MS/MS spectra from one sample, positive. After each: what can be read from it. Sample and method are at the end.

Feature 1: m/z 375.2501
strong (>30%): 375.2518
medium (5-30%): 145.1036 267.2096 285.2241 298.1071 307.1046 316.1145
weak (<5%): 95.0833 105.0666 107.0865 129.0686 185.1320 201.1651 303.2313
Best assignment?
Fragments with one fitting formula: 129.0686 C10H9+. Formula: undetermined. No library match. RT 8.1 min.

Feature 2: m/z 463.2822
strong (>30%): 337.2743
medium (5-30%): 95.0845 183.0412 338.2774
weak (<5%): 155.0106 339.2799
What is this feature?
Ion formula C23H44O7P+; adduct and structure open. A better scan would help confirm this. RT 8.1 min.

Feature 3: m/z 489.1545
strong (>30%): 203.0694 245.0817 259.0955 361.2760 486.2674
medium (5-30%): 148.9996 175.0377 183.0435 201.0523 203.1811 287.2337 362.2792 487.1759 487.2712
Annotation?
Best ion formula, uncertain: C28H25O8+. A better scan would help confirm this. Much of the strong signal is not assigned to this ion. RT 8.0 min.

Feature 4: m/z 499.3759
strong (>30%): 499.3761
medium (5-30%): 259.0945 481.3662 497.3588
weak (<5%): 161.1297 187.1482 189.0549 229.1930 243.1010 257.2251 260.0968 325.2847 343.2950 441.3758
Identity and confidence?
Precursor loses H2O to 481.3662. Best ion formula, uncertain: C32H51O4+. Confidence 0.61. RT 8.5 min.
Possible structures for C32H50O4 [M+H]+ (probability): Echinodol, CC(=O)OC1C(C=C(C)C)OC2CC3(C)C4=C(CCC3(C)C2C1C)C1(C)CCC(O)C(C)(C)C1CC4: 0.15 | none of these: 0.85

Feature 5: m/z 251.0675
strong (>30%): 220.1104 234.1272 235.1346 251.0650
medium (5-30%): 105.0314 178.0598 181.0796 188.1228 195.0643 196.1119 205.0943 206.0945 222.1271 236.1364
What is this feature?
Formula: undetermined. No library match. RT 8.4 min.

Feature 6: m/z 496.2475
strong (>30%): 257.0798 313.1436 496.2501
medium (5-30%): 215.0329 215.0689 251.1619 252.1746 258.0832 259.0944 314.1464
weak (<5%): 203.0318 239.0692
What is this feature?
Best ion formula, uncertain: C32H34NO4+. Confidence 0.53. RT 8.9 min.

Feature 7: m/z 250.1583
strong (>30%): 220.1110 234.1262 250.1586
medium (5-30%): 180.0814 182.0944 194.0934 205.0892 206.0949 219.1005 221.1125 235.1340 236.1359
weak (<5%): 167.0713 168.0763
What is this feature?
Ion C18H20N+, likely [M+H]+ of C18H19N; structure open. A better scan would help confirm this. Confidence 0.82. RT 8.9 min.

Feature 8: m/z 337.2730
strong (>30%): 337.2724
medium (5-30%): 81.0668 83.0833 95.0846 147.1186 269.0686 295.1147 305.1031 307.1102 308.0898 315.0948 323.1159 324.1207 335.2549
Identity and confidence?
Best ion formula, uncertain: C21H37O3+. RT 8.1 min.

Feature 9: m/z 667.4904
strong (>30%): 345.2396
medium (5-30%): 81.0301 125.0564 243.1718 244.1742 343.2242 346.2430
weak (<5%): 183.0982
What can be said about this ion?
Best ion formula, uncertain: C40H68NaO6+. Confidence 0.57. RT 7.8 min.

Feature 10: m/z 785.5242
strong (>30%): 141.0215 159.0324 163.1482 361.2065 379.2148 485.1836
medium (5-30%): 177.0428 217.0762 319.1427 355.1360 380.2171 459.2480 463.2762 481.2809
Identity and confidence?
Formula: undetermined. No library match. RT 7.8 min.

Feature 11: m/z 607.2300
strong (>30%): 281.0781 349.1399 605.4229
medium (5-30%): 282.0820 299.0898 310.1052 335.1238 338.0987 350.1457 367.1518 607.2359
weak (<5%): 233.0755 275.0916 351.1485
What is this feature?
Best ion formula, uncertain: C35H36NaO8+. Confidence 0.53. RT 8.3 min.

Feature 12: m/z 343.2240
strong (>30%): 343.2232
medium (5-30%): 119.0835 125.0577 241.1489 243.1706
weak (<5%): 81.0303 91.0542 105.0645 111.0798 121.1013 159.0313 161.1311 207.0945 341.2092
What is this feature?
Best ion formula, uncertain: C20H32NaO3+. A better scan would help confirm this. Confidence 0.82. RT 8.5 min.

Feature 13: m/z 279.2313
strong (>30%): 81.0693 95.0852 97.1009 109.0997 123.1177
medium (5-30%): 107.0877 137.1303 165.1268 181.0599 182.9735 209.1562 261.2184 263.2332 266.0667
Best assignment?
Fragments with one fitting formula: 165.1268 C11H17O+, 97.1009 C7H13+, 95.0852 C7H11+, 81.0693 C6H9+. Formula: undetermined. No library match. RT 8.9 min.

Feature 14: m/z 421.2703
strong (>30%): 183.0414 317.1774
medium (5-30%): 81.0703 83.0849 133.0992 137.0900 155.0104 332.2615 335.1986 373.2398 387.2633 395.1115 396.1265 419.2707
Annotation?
Best ion formula, uncertain: C21H42O6P+. A better scan would help confirm this. Confidence 0.78. RT 8.9 min.
Possible structures for C21H41O6P [M+H]+ (probability): CCCCCCCCCCCCCCCC(=O)OC=CCOP(=O)(O)OCC: 0.15 | CCCCCCCC=CCCCCCCCCC1OCC(COP(=O)(O)O)O1: 0.09 | CPA(18:0/0:0), CCCCCCCCCCCCCCCCCC(=O)OCC1COP(=O)(O)O1: 0.08 | CCCCCCCCC=CCCCCCCCC1OCC(COP(=O)(O)O)O1: 0.05 | none of these: 0.63

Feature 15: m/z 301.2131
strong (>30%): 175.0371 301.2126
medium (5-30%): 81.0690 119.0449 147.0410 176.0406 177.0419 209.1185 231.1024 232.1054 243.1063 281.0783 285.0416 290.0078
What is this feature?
Ion formula C18H30NaO2+; adduct and structure open. This ion alone may not settle the call. Much of the strong signal is not assigned to this ion. RT 8.9 min.

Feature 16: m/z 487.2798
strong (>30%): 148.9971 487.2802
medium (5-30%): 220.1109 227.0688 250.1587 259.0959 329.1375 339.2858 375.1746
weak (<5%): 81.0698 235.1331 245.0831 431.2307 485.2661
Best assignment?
Fragments with one fitting formula: 81.0698 C6H9+. Formula: undetermined. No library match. RT 8.9 min.

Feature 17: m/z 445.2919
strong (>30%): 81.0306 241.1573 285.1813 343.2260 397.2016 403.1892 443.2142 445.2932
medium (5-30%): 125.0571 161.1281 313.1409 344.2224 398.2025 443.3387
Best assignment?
Fragments with one fitting formula: 161.1281 C7H17N2O2+. Formula: undetermined. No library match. RT 8.5 min.

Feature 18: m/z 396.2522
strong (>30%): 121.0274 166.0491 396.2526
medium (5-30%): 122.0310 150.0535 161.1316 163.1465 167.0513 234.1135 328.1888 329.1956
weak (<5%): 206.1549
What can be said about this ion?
Precursor loses C5H8 to 328.1888. Best ion formula, uncertain: C25H34NO3+. Confidence 0.89. RT 8.3 min.

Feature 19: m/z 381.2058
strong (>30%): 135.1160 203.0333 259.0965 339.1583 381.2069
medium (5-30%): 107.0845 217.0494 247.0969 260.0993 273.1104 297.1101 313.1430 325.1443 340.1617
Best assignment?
Precursor loses C3H6 to 339.1583, C5H8 to 313.1430. Fragments with one fitting formula: 135.1160 C10H15+, 107.0845 C8H11+. Tentative formulas, best first: C24H29O4+ (score 0.46, explains 72%). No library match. RT 8.5 min.

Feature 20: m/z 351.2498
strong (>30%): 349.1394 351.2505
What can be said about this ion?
Best ion formula, uncertain: C19H36NaO4+. This ion alone may not settle the call. RT 8.3 min.

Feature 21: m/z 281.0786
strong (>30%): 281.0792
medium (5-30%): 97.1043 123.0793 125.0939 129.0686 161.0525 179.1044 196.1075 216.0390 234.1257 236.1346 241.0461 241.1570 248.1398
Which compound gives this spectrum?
Best ion formula, uncertain: C15H14NaO4+. A better scan would help confirm this. RT 8.1 min.

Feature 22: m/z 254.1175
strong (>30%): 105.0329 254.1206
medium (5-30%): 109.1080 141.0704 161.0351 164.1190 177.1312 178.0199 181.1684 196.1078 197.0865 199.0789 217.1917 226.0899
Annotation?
Ion formula C16H16NO2+; adduct and structure open. A better scan would help confirm this. RT 8.5 min.

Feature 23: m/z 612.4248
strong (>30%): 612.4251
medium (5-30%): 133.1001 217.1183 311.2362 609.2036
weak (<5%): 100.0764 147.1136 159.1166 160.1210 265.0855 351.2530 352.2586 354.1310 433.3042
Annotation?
Best ion formula, uncertain: C37H58NO6+. RT 8.3 min.

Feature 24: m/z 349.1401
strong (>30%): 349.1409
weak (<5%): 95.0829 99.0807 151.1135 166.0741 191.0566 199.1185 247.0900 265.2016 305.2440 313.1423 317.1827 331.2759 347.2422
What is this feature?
Best ion formula, uncertain: C20H22NaO4+. RT 8.9 min.

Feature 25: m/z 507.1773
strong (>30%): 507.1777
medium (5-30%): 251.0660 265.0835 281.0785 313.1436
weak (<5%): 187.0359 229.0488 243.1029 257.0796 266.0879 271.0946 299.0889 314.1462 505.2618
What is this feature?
Best ion formula, uncertain: C30H28NaO6+. Confidence 0.79. RT 8.3 min.

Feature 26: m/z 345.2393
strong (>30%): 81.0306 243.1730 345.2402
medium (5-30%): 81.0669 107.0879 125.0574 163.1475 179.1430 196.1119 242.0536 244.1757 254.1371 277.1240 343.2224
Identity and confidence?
Ion C20H34NaO3+, likely [M+Na]+ of C20H34O3; structure open. Confidence 0.79. RT 8.2 min.
Possible structures for C20H34O3 [M+Na]+ (probability): CC(C)CC(=O)OC1CC2(C)OC(C)(C)C1CC1C(C)CCC12: 0.11 | CC1=CCC2(C)CCC(O)(C(C)C)C2C(OC(=O)CC(C)C)C1: 0.05 | CCC(C)C(=O)OC(C)(C)C12CC3CC(C1)C(C(C)(C)O)(C3)C2: 0.04 | none of these: 0.80

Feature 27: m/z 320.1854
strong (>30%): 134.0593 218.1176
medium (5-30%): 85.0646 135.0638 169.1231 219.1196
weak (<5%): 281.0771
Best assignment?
Best ion formula, uncertain: C18H26NO4+. Confidence 0.68. RT 8.5 min.

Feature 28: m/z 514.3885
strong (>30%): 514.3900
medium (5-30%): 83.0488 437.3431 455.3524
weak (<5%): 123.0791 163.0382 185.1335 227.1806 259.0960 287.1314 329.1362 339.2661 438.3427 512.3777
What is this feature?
Fragments with one fitting formula: 83.0488 C5H7O+. Formula: undetermined. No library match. RT 8.2 min.

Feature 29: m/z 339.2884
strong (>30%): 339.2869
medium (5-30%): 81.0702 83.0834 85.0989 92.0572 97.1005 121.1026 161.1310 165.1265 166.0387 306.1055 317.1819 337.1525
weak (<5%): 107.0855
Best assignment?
Best ion formula, uncertain: C21H39O3+. RT 8.9 min.

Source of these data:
Organism or sample type: Citrus sinensis
Acquired on: maXis 4G
Preparation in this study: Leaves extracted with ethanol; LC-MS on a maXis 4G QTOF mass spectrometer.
Extract: ethanol
Method: maXis 4G LC-MS
Material: leaf
Study: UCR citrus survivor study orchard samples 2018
